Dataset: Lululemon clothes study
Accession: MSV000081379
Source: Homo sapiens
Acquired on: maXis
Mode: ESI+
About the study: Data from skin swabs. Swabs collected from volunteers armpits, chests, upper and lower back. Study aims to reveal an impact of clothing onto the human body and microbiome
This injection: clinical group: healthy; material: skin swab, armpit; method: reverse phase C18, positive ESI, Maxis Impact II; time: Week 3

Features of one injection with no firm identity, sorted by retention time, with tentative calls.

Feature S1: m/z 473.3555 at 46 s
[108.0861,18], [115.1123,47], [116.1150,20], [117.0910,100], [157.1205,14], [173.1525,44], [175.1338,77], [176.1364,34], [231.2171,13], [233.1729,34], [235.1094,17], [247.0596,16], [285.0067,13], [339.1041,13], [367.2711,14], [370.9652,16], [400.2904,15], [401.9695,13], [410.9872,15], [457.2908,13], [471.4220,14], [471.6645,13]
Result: No annotation.

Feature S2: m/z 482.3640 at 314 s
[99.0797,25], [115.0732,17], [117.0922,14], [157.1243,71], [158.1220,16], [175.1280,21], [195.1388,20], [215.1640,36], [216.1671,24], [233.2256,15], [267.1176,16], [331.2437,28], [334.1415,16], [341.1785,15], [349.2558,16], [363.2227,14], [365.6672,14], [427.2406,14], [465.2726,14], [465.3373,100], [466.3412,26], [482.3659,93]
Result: Ion formula C24H52NO8+; adduct and structure open. This scan alone may not settle the call.

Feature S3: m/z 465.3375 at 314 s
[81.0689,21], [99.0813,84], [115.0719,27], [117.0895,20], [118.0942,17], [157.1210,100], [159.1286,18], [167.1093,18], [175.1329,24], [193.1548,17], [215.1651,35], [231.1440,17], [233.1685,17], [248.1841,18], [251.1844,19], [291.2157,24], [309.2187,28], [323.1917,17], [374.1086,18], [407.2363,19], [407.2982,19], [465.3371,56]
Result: Best ion formula, uncertain: C24H49O8+. This scan alone may not settle the call. Much of the strong signal is not assigned to this ion.

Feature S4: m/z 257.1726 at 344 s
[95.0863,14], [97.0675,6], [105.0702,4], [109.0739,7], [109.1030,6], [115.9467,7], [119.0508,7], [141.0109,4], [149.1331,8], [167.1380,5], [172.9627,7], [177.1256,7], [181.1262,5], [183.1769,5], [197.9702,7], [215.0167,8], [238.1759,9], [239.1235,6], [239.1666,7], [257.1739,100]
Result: Best ion formula, uncertain: C14H25O4+. This spectrum alone may not be enough to confirm it.

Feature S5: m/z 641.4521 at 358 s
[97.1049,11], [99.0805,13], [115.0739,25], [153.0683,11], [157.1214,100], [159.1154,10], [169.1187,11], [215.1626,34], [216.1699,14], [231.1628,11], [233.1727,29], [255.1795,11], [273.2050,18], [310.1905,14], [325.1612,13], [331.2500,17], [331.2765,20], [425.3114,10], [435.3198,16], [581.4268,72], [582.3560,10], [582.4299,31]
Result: Losses from the precursor: C2H4O2 to 581.4268.

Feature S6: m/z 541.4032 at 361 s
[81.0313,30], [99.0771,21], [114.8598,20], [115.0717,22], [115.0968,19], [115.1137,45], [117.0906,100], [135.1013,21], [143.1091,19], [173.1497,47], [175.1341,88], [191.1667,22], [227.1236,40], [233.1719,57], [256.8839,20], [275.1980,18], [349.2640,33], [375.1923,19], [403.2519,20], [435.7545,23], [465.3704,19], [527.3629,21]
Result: Low-mass fragments fit 135.1013 C6H15O3+.

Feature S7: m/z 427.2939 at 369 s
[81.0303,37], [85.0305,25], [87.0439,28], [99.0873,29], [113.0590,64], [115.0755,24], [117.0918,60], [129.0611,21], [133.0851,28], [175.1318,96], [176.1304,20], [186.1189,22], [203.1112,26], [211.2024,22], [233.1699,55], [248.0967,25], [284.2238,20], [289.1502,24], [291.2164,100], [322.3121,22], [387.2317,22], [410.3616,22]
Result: Low-mass fragments fit 87.0439 C4H7O2+.

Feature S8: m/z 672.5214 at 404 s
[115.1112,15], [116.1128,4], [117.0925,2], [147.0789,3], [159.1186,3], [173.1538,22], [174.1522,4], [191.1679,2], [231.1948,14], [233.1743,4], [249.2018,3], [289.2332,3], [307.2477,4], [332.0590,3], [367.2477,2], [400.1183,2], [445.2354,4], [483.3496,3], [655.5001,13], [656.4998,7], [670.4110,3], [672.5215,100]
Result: Best ion formula, uncertain: C34H74NO11+. This ion alone may not settle the call. (p = 0.74)

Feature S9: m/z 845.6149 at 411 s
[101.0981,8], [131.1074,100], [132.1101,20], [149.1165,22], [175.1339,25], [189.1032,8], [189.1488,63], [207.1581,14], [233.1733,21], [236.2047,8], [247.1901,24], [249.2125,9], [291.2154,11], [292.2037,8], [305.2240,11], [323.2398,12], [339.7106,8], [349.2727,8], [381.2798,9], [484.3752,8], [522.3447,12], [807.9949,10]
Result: Low-mass fragments fit 149.1165 C7H17O3+.

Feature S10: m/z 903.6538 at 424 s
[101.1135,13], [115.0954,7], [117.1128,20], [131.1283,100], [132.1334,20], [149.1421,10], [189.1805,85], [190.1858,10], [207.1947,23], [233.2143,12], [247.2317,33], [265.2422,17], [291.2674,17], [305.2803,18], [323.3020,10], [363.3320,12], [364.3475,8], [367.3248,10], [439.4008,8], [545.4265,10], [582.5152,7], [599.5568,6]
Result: Low-mass fragments fit 131.1283 C5H15N4+, 117.1128 C4H13N4+.

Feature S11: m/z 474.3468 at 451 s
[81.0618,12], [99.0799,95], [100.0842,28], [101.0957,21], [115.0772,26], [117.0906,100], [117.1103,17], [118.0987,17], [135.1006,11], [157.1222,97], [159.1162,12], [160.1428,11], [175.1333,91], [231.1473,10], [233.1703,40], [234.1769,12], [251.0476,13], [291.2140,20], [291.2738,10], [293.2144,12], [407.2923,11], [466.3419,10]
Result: Low-mass fragments fit 160.1428 C7H18N3O+, 118.0987 C4H12N3O+, 115.0772 C6H11O2+.

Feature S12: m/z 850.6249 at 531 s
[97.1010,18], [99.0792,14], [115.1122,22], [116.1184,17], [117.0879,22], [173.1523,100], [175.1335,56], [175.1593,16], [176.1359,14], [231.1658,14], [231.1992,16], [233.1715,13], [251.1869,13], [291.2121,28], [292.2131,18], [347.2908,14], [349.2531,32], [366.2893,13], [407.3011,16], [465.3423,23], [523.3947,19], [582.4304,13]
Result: Low-mass fragments fit 116.1184 C5H14N3+, 97.1010 C7H13+.
